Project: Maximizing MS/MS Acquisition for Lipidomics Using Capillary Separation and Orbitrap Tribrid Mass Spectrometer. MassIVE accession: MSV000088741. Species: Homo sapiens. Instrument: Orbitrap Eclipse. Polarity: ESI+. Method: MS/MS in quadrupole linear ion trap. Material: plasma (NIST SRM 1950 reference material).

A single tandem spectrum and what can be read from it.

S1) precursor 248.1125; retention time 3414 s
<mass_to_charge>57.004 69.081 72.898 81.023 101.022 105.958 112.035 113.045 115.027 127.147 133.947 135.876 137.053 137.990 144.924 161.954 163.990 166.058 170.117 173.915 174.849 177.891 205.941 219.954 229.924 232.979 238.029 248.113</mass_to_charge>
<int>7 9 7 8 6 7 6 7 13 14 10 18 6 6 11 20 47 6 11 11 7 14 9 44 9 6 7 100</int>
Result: No confident formula. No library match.
